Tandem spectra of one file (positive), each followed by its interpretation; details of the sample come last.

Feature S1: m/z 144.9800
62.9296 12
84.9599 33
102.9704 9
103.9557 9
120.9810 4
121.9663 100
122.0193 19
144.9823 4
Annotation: Reads as inorganic or metal-containing ion. It comes off at 44 s.

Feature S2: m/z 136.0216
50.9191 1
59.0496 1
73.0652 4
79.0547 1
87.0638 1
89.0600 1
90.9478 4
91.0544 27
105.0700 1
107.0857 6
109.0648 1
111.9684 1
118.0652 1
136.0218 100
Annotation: Ion formula probably C7H6NS+. It comes off at 64 s.

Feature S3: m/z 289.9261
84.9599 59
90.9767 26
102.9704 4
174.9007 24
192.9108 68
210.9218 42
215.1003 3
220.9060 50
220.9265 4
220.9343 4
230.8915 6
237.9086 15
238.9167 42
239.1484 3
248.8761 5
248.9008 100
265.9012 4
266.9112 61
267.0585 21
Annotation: Reads as inorganic or metal-containing ion. It comes off at 59 s.

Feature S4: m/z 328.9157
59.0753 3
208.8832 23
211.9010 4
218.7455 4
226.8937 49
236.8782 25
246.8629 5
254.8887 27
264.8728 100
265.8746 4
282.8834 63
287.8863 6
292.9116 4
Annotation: Reads as inorganic or metal-containing ion. It comes off at 40 s.

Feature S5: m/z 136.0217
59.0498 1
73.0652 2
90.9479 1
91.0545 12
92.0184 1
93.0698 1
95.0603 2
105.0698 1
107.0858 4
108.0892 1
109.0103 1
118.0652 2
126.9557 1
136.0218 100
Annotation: Ion formula probably C7H6NS+. It comes off at 38 s.

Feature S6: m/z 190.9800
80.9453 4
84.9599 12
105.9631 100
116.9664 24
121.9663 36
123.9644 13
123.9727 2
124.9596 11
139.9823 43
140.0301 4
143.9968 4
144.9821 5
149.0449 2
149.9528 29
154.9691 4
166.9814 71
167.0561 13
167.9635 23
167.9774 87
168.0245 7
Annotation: Reads as inorganic or metal-containing ion. It comes off at 47 s.

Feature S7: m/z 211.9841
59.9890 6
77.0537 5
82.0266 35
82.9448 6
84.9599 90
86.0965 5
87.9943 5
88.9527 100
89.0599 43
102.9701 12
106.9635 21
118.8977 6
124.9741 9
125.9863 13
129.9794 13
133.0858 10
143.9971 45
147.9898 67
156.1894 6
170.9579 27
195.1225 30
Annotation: Formula: undetermined. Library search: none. It comes off at 42 s.

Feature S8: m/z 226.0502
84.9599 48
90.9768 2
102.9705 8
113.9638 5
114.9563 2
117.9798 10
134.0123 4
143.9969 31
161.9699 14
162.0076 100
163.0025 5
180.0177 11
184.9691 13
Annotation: Probably not a sample metabolite as such: calcium adduct ion, CaC7H12N3O3+. It comes off at 70 s.

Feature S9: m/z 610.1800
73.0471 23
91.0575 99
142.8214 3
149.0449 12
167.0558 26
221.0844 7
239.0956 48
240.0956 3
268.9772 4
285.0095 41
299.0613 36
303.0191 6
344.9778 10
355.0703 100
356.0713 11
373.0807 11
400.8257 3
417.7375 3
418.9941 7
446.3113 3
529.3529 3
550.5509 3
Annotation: Reads as siloxane background ion. It comes off at 37 s.

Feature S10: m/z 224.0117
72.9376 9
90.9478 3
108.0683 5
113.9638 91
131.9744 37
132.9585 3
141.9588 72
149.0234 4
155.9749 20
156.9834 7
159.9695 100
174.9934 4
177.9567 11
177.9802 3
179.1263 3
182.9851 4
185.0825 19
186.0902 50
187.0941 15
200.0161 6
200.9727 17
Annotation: Reads as inorganic or metal-containing ion. It comes off at 61 s.

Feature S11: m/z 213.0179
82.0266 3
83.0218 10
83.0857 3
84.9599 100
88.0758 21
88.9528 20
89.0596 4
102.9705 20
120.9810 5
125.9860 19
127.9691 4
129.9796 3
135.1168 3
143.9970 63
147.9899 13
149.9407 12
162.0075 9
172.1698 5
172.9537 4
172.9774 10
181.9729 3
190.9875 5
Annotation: Reads as inorganic or metal-containing ion. A better scan would help confirm this. It comes off at 55 s.

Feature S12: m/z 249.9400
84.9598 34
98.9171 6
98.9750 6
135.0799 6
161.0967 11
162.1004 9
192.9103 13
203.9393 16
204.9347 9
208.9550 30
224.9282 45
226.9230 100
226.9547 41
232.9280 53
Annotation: Reads as inorganic or metal-containing ion. It comes off at 54 s.

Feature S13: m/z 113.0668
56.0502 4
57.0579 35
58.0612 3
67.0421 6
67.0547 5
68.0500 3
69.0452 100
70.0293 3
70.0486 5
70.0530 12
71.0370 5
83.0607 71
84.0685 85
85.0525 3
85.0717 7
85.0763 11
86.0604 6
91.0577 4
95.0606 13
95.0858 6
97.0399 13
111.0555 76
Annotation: Formula: undetermined. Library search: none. It comes off at 30 s.

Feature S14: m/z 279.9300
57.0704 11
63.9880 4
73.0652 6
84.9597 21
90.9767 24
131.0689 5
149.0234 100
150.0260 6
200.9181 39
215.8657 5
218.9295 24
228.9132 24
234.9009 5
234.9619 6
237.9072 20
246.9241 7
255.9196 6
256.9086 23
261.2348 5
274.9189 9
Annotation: Reads as inorganic or metal-containing ion. It comes off at 43 s.

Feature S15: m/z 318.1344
50.9044 5
54.9904 4
63.9019 4
79.9305 4
163.0993 19 C10H13NO+•
244.0593 7 C13H10NO4+
246.2772 5
272.0921 42 C15H14NO4+
290.1018 48 C15H16NO5+
291.1035 6
318.1335 100 C17H20NO5+ (precursor)
Annotation: Likely formula C17H19NO5 ([M+H]+, ion C17H20NO5+). It comes off at 57 s.

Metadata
Species: Homo sapiens
Instrument: Q Exactive
Method: C18 positive ESI, Q Exactive
Project: Amerindians UrbanizationGradient
Repository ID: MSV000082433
